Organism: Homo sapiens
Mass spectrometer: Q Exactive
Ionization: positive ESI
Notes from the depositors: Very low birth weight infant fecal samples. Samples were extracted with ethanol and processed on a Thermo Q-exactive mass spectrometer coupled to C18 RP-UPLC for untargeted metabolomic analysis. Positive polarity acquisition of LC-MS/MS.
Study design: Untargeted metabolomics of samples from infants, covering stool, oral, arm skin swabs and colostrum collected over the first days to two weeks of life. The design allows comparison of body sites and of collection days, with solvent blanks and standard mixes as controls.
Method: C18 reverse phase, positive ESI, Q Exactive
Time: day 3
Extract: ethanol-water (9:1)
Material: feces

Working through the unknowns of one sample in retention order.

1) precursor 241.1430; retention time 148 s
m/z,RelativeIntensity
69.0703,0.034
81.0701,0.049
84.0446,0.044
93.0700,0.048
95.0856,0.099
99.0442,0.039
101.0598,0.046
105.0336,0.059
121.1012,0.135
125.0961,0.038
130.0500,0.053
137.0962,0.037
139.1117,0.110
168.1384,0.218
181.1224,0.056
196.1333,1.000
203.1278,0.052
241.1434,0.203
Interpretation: Best ion formula, uncertain: C13H21O4+. Much of the strong signal is not assigned to this ion.

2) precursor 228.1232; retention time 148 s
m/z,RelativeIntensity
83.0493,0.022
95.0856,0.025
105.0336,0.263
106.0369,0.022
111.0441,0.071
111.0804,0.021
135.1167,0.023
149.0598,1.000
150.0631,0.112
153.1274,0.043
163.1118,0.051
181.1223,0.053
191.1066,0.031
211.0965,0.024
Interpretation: Likely 2-(2-Hydroxyethoxy)ethyl benzoate, O=C(OCCOCCO)c1ccccc1 (C11H14O4, [M+NH4]+). Class: Benzene and substituted derivatives. (p = 0.80).
Structure candidates for C11H14O4 [M+NH4]+, most likely first: 2-(2-Hydroxyethoxy)ethyl benzoate, O=C(OCCOCCO)c1ccccc1, p=80%; other, p=20%
Assigned peaks: 105.0336 C7H5O+ benzoyl; 111.0441 C6H7O2+; 149.0598 C9H9O2+ (loss of C2H9NO2); 153.1274 C10H17O+ (loss of CHNO3)

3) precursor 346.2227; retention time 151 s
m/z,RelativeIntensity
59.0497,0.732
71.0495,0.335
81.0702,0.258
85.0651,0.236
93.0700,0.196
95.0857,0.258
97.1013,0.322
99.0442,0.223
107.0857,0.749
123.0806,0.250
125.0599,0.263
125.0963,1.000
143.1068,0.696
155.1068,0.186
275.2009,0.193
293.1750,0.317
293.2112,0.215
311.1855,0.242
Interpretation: Ion C17H32NO6+, likely [M+NH4]+ of C17H28O6; structure open. (p = 0.75).
Assigned peaks: 59.0497 C3H7O+; 71.0495 C4H7O+; 81.0702 C6H9+; 85.0651 C5H9O+; 93.0700 C7H9+; 95.0857 C7H11+; 97.1013 C7H13+; 99.0442 C5H7O2+; 107.0857 C8H11+; 123.0806 C8H11O+; 125.0599 C7H9O2+; 125.0963 C8H13O+; 143.1068 C8H15O2+; 155.1068 C9H15O2+; 293.1750 C17H25O4+ (loss of 2 H2O + NH3); 311.1855 C17H27O5+ (loss of H2O + NH3)

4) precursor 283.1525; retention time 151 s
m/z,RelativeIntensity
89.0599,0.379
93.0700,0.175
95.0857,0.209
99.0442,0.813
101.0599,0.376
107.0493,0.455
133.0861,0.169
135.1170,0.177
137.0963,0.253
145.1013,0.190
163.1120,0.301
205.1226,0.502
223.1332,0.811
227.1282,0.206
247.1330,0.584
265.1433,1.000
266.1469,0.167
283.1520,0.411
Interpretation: Ion C15H23O5+, likely [M+H]+ of C15H22O5; structure open. (p = 0.81).
Structure candidates for C15H22O5 [M+H]+, most likely first: artemisinin, CC1CCC2C(C)C(=O)OC3OC4(C)CCC1C32OO4, p=14%; CC1CCC2CC(=O)OC3(C)OC4(C)CCC1C23OO4, p=7%; CC1COC2OC3(C)CCC4C(C)C(=O)CC1C24OO3, p=4%; other, p=75%
Assigned peaks: 89.0599 C4H9O2+; 93.0700 C7H9+; 95.0857 C7H11+; 99.0442 C5H7O2+; 101.0599 C5H9O2+; 107.0493 C7H7O+; 133.0861 C6H13O3+; 135.1170 C10H15+; 137.0963 C9H13O+; 145.1013 C11H13+; 163.1120 C11H15O+; 205.1226 C13H17O2+ (loss of C2H6O3); 223.1332 C13H19O3+ (loss of C2H4O2); 227.1282 C12H19O4+ (loss of C3H4O); 247.1330 C15H19O3+ (loss of 2 H2O); 265.1433 C15H21O4+ (loss of H2O); 283.1520 precursor

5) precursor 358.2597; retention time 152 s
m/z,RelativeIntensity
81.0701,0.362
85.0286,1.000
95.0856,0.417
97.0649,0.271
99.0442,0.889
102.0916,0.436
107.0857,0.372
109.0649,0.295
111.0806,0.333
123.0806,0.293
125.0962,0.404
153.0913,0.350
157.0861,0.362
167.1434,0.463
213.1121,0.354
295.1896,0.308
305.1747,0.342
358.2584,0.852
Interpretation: Best ion formula, uncertain: C19H36NO5+. A better scan would help confirm this. (p = 0.69).
Assigned peaks: 81.0701 C6H9+; 85.0286 C4H5O2+; 95.0856 C7H11+; 97.0649 C6H9O+; 99.0442 C5H7O2+; 102.0916 C5H12NO+; 107.0857 C8H11+; 109.0649 C7H9O+; 111.0806 C7H11O+; 123.0806 C8H11O+; 125.0962 C8H13O+; 153.0913 C9H13O2+; 157.0861 C8H13O3+; 167.1434 C11H19O+; 213.1121 C11H17O4+; 295.1896 C17H27O4+ (loss of C2H9NO); 358.2584 precursor

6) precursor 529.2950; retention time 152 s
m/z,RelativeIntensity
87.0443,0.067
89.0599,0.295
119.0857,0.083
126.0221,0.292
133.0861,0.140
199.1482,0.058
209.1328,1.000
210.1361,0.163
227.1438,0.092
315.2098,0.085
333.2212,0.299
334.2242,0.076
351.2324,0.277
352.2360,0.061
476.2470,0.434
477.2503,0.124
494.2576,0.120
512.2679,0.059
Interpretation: Best ion formula, uncertain: C26H45N2O7S+. This ion alone may not settle the call. (p = 0.68).
Assigned peaks: 87.0443 C4H7O2+; 119.0857 C9H11+; 126.0221 C2H8NO3S+; 199.1482 C15H19+; 227.1438 C16H19O+; 476.2470 C26H38NO5S+ (loss of 2 H2O + NH3); 494.2576 C26H40NO6S+ (loss of H2O + NH3); 512.2679 C26H42NO7S+ (loss of NH3)

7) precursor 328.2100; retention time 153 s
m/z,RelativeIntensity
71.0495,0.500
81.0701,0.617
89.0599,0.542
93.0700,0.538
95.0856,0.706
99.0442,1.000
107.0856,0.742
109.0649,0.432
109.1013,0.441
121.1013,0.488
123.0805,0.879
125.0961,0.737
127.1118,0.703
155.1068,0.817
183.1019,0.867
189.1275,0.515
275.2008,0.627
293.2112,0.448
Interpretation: Best ion formula, uncertain: C17H30NO5+. A better scan would help confirm this. (p = 0.81).
Assigned peaks: 71.0495 C4H7O+; 81.0701 C6H9+; 93.0700 C7H9+; 95.0856 C7H11+; 99.0442 C5H7O2+; 107.0856 C8H11+; 109.0649 C7H9O+; 109.1013 C8H13+; 121.1013 C9H13+; 123.0805 C8H11O+; 125.0961 C8H13O+; 127.1118 C8H15O+; 155.1068 C9H15O2+; 183.1019 C10H15O3+

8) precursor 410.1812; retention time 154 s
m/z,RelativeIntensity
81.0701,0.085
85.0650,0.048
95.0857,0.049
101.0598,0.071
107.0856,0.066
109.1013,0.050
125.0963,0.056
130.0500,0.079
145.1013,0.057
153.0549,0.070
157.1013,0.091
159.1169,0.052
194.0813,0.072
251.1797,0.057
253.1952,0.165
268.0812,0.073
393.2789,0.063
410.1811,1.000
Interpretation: Best ion formula, uncertain: C20H28NO8+. A better scan would help confirm this. (p = 0.78).
Assigned peaks: 81.0701 C6H9+; 85.0650 C5H9O+; 95.0857 C7H11+; 101.0598 C5H9O2+; 107.0856 C8H11+; 109.1013 C8H13+; 125.0963 C8H13O+; 130.0500 C5H8NO3+; 145.1013 C11H13+; 153.0549 C8H9O3+; 157.1013 C12H13+; 159.1169 C12H15+; 194.0813 C10H12NO3+; 251.1797 C19H23+; 268.0812 C12H14NO6+; 410.1811 precursor

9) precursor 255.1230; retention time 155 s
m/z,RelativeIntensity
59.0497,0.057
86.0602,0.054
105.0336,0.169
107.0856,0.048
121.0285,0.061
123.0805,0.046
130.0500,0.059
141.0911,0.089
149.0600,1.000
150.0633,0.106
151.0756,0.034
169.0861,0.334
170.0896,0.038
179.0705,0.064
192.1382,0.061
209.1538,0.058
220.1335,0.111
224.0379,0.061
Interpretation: [M+H]+ of C13H18O5; best candidate, uncertain: 2-[2-(2-hydroxyethoxy)ethoxy]ethyl benzoate, O=C(OCCOCCOCCO)c1ccccc1. (p = 0.60).
Structure candidates for C13H18O5 [M+H]+, most likely first: 2-[2-(2-hydroxyethoxy)ethoxy]ethyl benzoate, O=C(OCCOCCOCCO)c1ccccc1, p=60%; other, p=40%
Assigned peaks: 59.0497 C3H7O+; 105.0336 C7H5O+; 107.0856 C8H11+; 121.0285 C7H5O2+; 123.0805 C8H11O+; 141.0911 C8H13O2+; 149.0600 C9H9O2+; 169.0861 C9H13O3+ (loss of C4H6O2); 179.0705 C10H11O3+ (loss of C3H8O2)

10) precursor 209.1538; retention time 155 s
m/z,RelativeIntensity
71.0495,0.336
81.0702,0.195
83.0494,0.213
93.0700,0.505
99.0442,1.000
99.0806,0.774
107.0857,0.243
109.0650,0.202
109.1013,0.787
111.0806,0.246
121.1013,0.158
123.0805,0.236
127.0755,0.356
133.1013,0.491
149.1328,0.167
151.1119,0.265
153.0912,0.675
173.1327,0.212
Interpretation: Ion C13H21O2+, likely [M+H]+ of C13H20O2; structure open. (p = 0.82).
Assigned peaks: 71.0495 C4H7O+; 81.0702 C6H9+; 83.0494 C5H7O+; 93.0700 C7H9+; 99.0442 C5H7O2+; 99.0806 C6H11O+; 107.0857 C8H11+; 109.0650 C7H9O+; 109.1013 C8H13+; 111.0806 C7H11O+ (loss of C6H10O); 121.1013 C9H13+ (loss of C4H8O2); 123.0805 C8H11O+ (loss of C5H10O); 127.0755 C7H11O2+ (loss of C6H10); 133.1013 C10H13+ (loss of C3H8O2); 149.1328 C11H17+ (loss of C2H4O2); 151.1119 C10H15O+ (loss of C3H6O); 153.0912 C9H13O2+ (loss of C4H8); 173.1327 C13H17+ (loss of 2 H2O)

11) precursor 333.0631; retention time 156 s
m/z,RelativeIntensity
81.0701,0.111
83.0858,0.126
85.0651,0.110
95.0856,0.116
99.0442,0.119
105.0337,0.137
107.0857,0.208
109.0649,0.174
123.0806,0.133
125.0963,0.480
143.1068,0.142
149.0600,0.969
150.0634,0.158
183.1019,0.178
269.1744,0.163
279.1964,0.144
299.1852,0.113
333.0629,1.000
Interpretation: Likely Sulfadimethoxine, COc1cc(NS(=O)(=O)c2ccc(N)cc2)nc(OC)n1 or a close isomer (C12H14N4O4S, [M+Na]+). This ion alone may not settle the call. (p = 0.73).
Assigned peaks: 81.0701 C6H9+; 83.0858 C6H11+; 85.0651 C5H9O+; 95.0856 C7H11+; 99.0442 C5H7O2+; 105.0337 C7H5O+; 107.0857 C8H11+; 109.0649 C7H9O+; 123.0806 C8H11O+; 125.0963 C8H13O+; 149.0600 C9H9O2+; 183.1019 C11H14NNa+•; 333.0629 precursor

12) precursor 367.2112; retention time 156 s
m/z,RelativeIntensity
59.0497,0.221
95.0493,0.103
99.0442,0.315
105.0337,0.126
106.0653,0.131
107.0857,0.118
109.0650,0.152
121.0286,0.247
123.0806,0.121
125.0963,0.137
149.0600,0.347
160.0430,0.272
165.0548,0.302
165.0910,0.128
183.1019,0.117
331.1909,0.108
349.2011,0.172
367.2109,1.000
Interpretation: Ion C20H31O6+, likely [M+H]+ of C20H30O6; structure open. (p = 0.79).
Assigned peaks: 59.0497 C3H7O+; 95.0493 C6H7O+; 99.0442 C5H7O2+; 105.0337 C7H5O+; 107.0857 C8H11+; 109.0650 C7H9O+; 121.0286 C7H5O2+; 123.0806 C8H11O+; 125.0963 C8H13O+; 149.0600 C9H9O2+; 165.0548 C9H9O3+; 165.0910 C10H13O2+; 183.1019 C10H15O3+; 331.1909 C20H27O4+ (loss of 2 H2O); 349.2011 C20H29O5+ (loss of H2O); 367.2109 precursor

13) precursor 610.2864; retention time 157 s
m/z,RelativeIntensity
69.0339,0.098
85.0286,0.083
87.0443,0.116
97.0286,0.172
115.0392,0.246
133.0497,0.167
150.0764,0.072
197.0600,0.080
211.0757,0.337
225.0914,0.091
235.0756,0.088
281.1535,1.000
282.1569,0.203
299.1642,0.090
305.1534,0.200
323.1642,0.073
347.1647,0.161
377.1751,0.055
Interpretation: Tentatively Aceroside III, OCC1(O)COC(OCC2OC(OC3CCCCc4ccc(O)c(c4)Oc4ccc(cc4)CC3)C(O)C(O)C2O)C1O or a related isomer (C30H40O12, [M+NH4]+). (p = 0.52).
Structure candidates for C30H40O12 [M+NH4]+, most likely first: Aceroside III, OCC1(O)COC(OCC2OC(OC3CCCCc4ccc(O)c(c4)Oc4ccc(cc4)CC3)C(O)C(O)C2O)C1O, p=34%; OCC1(O)COC(OCC2OC(OC3CCCCc4ccc(O)c(c4)Oc4cccc(c4)CC3)C(O)C(O)C2O)C1O, p=13%; other, p=53%
Assigned peaks: 69.0339 C4H5O+; 85.0286 C4H5O2+; 87.0443 C4H7O2+; 97.0286 C5H5O2+; 115.0392 C5H7O3+; 133.0497 C5H9O4+; 150.0764 C5H12NO4+; 197.0600 C13H9O2+; 211.0757 C14H11O2+; 225.0914 C15H13O2+; 235.0756 C16H11O2+; 281.1535 C19H21O2+; 299.1642 C19H23O3+; 305.1534 C21H21O2+; 323.1642 C21H23O3+

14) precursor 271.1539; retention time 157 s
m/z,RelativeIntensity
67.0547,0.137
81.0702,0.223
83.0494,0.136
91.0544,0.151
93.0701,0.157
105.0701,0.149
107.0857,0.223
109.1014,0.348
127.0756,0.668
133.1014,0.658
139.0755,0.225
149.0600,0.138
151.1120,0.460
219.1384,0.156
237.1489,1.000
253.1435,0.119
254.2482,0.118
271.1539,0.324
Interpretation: Best ion formula, uncertain: C14H23O5+. A better scan would help confirm this. (p = 0.72).
Assigned peaks: 67.0547 C5H7+; 81.0702 C6H9+; 83.0494 C5H7O+; 91.0544 C7H7+; 93.0701 C7H9+; 105.0701 C8H9+; 107.0857 C8H11+; 109.1014 C8H13+; 127.0756 C7H11O2+; 133.1014 C10H13+; 139.0755 C8H11O2+; 149.0600 C9H9O2+; 151.1120 C10H15O+; 253.1435 C14H21O4+ (loss of H2O); 271.1539 precursor

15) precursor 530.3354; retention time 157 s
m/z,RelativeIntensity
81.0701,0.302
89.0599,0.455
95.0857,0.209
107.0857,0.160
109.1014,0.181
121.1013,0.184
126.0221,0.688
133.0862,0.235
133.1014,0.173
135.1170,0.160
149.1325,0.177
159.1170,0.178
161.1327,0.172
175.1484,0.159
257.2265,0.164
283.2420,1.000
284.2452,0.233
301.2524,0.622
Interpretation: Ion C27H48NO9+, likely [M+NH4]+ of C27H44O9; structure open. A better scan would help confirm this. (p = 0.71).
Assigned peaks: 81.0701 C6H9+; 89.0599 C4H9O2+; 95.0857 C7H11+; 107.0857 C8H11+; 109.1014 C8H13+; 121.1013 C9H13+; 133.0862 C6H13O3+; 133.1014 C10H13+; 135.1170 C10H15+; 149.1325 C11H17+; 159.1170 C12H15+; 161.1327 C12H17+; 175.1484 C13H19+; 257.2265 C19H29+; 283.2420 C21H31+; 301.2524 C21H33O+
